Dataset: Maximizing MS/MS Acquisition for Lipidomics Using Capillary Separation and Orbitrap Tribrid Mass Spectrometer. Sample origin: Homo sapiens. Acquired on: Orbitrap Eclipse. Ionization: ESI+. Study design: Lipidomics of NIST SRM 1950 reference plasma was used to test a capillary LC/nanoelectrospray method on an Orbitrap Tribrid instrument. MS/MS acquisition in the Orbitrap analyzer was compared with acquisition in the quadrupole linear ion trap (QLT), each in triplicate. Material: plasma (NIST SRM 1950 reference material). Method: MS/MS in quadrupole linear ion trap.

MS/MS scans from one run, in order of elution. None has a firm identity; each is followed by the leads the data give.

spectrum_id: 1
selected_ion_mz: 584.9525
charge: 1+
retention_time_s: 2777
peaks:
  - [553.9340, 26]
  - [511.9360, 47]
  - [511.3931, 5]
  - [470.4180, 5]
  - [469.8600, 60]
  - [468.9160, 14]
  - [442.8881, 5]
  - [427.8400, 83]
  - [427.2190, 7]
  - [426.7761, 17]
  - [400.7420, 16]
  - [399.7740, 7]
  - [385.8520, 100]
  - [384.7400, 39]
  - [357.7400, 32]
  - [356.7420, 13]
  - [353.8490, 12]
Reads as inorganic or metal-containing ion.

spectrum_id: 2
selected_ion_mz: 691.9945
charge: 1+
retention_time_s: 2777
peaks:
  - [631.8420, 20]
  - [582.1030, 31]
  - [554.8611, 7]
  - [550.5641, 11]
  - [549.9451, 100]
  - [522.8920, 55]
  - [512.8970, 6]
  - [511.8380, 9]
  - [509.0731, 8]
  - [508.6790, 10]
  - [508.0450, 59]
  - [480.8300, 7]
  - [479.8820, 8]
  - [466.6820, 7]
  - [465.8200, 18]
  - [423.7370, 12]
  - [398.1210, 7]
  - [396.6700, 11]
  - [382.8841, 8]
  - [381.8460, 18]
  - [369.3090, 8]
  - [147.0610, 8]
Reads as inorganic or metal-containing ion.

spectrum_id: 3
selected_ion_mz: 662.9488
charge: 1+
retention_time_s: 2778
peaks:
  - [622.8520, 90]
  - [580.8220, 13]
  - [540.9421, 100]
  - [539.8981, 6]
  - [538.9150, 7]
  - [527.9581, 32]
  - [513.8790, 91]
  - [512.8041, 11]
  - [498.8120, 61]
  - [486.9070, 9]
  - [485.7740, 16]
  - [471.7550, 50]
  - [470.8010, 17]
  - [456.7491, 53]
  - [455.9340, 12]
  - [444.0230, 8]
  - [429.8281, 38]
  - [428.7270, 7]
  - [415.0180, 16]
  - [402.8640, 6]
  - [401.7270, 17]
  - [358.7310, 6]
Reads as inorganic or metal-containing ion.

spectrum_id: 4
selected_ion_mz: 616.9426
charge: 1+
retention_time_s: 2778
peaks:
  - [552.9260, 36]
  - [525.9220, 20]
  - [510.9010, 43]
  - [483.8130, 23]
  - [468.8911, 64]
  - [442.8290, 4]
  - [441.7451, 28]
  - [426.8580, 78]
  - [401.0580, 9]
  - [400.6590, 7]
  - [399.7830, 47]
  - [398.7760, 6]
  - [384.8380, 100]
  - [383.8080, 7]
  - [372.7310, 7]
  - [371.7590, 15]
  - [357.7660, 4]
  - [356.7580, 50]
Reads as inorganic or metal-containing ion.

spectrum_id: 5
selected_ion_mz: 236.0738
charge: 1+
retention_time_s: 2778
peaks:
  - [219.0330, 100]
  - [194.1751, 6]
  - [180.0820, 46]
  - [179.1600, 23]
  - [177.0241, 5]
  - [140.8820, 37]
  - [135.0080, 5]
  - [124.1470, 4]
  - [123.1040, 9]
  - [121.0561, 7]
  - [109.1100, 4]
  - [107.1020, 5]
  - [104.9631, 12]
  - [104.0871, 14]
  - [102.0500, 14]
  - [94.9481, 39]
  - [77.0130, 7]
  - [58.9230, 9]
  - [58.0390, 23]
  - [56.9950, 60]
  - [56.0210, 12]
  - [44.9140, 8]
Ion formula probably C12H14NO2S+.

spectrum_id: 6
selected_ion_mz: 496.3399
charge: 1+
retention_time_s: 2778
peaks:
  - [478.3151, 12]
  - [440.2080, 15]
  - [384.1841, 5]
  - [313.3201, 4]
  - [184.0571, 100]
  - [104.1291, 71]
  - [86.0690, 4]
Ion formula probably C24H51NO7P+. This scan alone may not settle the call.

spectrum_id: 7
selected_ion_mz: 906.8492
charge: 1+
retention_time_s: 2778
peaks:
  - [633.5630, 10]
  - [607.6321, 56]
  - [606.5310, 11]
  - [605.5830, 100, "C40H77O3+"]
  - [577.6050, 7]
  - [109.1240, 5]
  - [97.1300, 8]
  - [81.0600, 9]
Likely formula C57H108O6 ([M+NH4]+, ion C57H112NO6+). Likely class: Glycerolipids.

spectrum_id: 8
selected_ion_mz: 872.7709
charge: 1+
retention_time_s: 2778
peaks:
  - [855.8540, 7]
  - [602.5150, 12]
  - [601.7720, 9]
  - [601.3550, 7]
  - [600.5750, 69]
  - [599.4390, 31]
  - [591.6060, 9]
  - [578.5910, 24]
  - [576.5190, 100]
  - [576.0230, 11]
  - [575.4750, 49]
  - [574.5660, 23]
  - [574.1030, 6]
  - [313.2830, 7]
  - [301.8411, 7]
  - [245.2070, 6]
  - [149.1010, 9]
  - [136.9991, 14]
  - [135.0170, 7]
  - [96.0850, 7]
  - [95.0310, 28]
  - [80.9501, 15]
Composition C55H102NO6+; not identified further.

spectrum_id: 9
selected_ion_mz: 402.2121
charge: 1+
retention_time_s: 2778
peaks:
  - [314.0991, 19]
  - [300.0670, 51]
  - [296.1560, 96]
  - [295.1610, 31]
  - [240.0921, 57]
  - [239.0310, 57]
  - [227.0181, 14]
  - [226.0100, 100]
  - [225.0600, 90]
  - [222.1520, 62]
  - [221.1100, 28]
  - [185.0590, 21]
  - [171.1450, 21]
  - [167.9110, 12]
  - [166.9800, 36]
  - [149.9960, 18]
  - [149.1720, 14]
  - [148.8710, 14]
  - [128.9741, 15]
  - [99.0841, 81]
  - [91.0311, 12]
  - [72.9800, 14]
Reads as siloxane background ion. This scan alone may not settle the call.

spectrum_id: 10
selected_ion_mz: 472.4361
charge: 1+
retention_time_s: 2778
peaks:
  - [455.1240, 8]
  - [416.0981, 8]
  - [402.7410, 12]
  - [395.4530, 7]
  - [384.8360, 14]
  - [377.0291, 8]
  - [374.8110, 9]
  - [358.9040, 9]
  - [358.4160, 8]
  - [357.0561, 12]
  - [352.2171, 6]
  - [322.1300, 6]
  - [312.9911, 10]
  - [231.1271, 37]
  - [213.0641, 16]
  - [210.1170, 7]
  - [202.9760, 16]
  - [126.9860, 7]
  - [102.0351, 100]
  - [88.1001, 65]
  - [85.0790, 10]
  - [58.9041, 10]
Ion formula probably C28H58NO4+. This scan alone may not settle the call.

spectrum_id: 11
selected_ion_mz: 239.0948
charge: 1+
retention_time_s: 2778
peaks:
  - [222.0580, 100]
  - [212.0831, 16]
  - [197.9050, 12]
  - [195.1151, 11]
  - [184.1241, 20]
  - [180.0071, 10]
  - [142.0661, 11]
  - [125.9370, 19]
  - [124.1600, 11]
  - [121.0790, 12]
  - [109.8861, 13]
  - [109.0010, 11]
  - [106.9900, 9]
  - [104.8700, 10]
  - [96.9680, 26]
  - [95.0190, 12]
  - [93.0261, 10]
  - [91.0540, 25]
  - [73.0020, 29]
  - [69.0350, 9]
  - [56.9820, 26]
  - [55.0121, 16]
Losses from the precursor: HCN to 212.0831. Formula: undetermined. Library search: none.

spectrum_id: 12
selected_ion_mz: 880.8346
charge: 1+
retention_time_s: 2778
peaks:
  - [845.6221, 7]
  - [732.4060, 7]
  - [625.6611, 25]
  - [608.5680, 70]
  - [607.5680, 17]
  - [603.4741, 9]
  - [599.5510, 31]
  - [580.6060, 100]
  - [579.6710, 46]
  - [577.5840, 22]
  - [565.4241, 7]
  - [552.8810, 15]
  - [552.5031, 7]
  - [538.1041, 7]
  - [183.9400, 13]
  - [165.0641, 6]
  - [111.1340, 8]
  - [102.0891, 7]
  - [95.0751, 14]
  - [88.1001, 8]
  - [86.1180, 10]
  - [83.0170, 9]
Ion formula probably C55H110NO6+.

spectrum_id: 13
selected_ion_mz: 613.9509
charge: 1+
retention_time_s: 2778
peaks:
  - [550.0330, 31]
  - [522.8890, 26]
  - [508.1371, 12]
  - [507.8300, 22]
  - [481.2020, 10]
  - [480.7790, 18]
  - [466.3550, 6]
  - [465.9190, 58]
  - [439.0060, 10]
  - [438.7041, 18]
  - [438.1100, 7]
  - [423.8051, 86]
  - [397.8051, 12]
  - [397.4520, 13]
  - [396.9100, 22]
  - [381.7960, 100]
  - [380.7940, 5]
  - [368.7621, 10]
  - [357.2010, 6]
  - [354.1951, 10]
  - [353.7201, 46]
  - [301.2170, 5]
Reads as inorganic or metal-containing ion.

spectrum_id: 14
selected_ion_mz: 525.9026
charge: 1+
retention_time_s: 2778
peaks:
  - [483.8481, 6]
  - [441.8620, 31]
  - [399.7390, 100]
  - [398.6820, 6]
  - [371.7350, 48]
Reads as inorganic or metal-containing ion.

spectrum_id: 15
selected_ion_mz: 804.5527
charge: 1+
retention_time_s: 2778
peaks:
  - [786.5610, 6]
  - [769.3030, 4]
  - [761.6511, 4]
  - [758.4230, 4]
  - [745.5110, 29, "C42H75NaO7P+ (loss of C2H5NO)"]
  - [621.5391, 100, "C37H74NaO5+ (loss of C7H6NO3P)"]
  - [607.4070, 11, "C33H61NaO6P+ (loss of C11H19NO2)"]
  - [599.5470, 10]
  - [551.6901, 5]
  - [551.3260, 4]
  - [543.2380, 4]
  - [495.2490, 6, "C26H40O7P+"]
  - [489.2970, 6, "C25H46O7P+"]
  - [367.3180, 6, "C21H44NaO3+"]
  - [297.0530, 4]
  - [264.0630, 4]
  - [202.2481, 5]
  - [184.0820, 69]
  - [146.9740, 21]
  - [85.9540, 7]
Tentatively the lipid PC 36:4 (C44H80NO8P, [M+Na]+). This ion alone may not settle the call.

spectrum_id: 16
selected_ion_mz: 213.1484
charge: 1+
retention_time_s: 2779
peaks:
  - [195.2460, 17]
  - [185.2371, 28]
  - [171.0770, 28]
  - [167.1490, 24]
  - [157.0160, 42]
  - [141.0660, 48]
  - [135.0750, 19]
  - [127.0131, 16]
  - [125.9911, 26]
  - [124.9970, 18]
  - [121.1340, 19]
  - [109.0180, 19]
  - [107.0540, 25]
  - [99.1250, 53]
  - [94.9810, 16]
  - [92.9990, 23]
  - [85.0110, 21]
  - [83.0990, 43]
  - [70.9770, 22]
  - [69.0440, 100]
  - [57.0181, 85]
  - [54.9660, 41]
Formula: undetermined. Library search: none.

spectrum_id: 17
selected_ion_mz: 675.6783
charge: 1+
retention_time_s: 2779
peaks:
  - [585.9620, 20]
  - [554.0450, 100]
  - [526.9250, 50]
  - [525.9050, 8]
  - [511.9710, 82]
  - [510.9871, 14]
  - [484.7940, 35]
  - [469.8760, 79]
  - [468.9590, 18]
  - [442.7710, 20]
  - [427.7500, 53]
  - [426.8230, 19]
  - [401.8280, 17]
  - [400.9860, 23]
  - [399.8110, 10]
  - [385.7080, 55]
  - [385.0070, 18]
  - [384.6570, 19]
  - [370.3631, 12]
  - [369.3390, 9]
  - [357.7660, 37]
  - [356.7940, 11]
Reads as inorganic or metal-containing ion.

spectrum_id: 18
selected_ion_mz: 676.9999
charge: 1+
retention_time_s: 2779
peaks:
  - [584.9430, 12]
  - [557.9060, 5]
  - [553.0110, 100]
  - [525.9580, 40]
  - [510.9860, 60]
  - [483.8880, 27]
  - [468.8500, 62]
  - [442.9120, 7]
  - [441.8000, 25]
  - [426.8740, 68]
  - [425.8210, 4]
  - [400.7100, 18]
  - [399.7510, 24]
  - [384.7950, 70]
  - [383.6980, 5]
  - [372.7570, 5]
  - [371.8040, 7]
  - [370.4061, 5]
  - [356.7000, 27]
Reads as inorganic or metal-containing ion.

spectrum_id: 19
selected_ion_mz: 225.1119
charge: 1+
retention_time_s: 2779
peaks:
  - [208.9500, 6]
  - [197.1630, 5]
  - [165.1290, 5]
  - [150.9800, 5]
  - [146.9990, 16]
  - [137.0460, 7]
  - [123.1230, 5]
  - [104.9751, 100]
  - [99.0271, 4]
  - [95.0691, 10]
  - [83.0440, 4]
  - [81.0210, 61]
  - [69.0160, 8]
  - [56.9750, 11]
Composition C12H17O4+; not identified further. This scan alone may not settle the call.

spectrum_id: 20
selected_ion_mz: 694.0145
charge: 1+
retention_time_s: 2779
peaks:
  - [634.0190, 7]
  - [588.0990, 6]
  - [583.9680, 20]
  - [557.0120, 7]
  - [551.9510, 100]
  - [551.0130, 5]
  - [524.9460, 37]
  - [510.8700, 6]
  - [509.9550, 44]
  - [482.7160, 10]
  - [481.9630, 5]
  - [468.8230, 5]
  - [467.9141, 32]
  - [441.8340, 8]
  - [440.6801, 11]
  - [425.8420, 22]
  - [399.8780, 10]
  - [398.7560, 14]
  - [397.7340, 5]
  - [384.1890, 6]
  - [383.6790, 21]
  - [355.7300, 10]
Reads as inorganic or metal-containing ion.

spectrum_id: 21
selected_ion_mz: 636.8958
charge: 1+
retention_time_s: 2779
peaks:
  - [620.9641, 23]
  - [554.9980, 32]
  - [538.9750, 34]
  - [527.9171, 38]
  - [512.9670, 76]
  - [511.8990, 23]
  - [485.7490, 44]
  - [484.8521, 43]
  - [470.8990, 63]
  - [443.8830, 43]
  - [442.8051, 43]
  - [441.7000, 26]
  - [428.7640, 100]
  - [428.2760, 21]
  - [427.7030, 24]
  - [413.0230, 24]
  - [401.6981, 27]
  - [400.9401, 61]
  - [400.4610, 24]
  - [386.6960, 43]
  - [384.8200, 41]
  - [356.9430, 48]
Reads as inorganic or metal-containing ion.

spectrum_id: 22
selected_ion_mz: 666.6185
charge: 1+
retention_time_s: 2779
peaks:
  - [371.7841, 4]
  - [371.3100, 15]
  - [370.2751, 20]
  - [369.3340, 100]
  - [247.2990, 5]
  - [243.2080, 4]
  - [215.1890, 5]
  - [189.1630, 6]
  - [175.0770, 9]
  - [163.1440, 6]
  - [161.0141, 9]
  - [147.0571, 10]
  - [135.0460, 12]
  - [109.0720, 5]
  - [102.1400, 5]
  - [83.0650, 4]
Composition C45H80NO2+; not identified further. This scan alone may not settle the call. Some main peaks are unassigned, so the spectrum may be mixed.
